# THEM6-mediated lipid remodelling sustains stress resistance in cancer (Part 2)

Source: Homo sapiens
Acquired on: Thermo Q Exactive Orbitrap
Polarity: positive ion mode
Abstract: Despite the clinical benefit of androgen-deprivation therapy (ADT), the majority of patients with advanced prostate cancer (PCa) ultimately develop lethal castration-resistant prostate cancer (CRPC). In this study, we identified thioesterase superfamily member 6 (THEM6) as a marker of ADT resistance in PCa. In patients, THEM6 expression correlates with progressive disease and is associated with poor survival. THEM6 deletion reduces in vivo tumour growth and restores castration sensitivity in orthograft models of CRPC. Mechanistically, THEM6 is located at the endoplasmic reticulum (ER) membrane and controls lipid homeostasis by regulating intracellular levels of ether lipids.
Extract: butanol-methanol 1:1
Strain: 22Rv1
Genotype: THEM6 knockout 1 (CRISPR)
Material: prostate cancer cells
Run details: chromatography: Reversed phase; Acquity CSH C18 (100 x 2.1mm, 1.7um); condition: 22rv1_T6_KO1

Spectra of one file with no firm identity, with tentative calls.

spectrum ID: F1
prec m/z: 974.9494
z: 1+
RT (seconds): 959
701.6814 / 999 [C47H89O3+];
563.5378 / 500 [C37H71O3+];
83.0856 / 223 [C6H11+];
111.1173 / 181 [C8H15+];
97.1011 / 172 [C7H13+];
460.0311 / 165;
756.3337 / 161;
205.8150 / 133;
86.0612 / 126;
81.9842 / 124;
71.0858 / 121 [C5H11+]
ID: C63H124NO5+; most likely C63H120O5 as [M+NH4]+. No structure assigned.

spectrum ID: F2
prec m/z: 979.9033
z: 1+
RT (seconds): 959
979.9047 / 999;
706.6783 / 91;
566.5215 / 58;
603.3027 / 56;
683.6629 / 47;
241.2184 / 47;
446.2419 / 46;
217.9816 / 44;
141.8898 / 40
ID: Ion formula probably C63H120NaO5+. This ion alone may not settle the call.

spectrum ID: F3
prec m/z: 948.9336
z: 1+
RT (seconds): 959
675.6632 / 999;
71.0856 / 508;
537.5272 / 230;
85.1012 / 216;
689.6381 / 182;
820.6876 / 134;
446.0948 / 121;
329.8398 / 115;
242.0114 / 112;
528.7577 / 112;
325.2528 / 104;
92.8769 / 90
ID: Fragments with one fitting formula: 85.1012 C6H13+, 71.0856 C5H11+. No confident formula. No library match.

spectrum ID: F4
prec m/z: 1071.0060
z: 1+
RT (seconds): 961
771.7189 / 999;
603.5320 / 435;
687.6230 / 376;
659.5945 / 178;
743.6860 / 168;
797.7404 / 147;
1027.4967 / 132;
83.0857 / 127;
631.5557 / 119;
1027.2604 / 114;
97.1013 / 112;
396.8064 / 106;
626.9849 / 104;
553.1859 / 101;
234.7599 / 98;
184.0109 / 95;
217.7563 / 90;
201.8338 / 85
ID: Fragments with one fitting formula: 97.1013 C7H13+, 83.0857 C6H11+. No confident formula. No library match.

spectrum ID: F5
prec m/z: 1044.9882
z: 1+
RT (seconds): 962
771.7250 / 999 [C51H95O4+];
745.7057 / 923 [C49H93O4+];
605.5483 / 664 [C39H73O4+];
577.5182 / 649 [C37H69O4+];
743.6880 / 486 [C49H91O4+];
633.5826 / 430 [C41H77O4+];
88.1121 / 216;
717.6783 / 207 [C47H89O4+];
661.6148 / 172 [C43H81O4+];
788.9989 / 138;
319.1859 / 129;
150.9866 / 115;
256.2962 / 113;
81.0697 / 108 [C6H9+]
ID: Ion formula probably C67H130NO6+. A better scan would help confirm this.

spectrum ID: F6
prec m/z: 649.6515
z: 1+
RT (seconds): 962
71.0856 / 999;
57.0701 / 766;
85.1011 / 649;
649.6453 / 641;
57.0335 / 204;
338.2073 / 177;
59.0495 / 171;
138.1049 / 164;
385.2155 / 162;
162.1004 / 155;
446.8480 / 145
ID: Fragments with one fitting formula: 85.1011 C6H13+, 71.0856 C5H11+, 59.0495 C3H7O+, 57.0701 C4H9+, 57.0335 C3H5O+. Ranked ion formulas (unconfirmed): C43H85O3+, score 0.46. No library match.

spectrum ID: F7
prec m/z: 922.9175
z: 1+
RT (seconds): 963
649.6475 / 999 [C43H85O3+];
85.1013 / 845 [C6H13+];
71.0856 / 751 [C5H11+];
537.5222 / 345 [C35H69O3+];
658.1176 / 279;
474.9218 / 266;
154.0624 / 230 [C8H10O3+•];
130.9983 / 215;
195.9809 / 213;
76.0995 / 201;
495.1839 / 196;
89.9384 / 171
ID: C59H120NO5+; most likely C59H116O5 as [M+NH4]+. No structure assigned.

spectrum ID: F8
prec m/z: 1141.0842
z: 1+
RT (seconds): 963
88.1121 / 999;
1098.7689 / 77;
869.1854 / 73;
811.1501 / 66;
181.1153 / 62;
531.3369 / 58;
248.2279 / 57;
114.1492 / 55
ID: Ion formula probably C74H142NO6+.
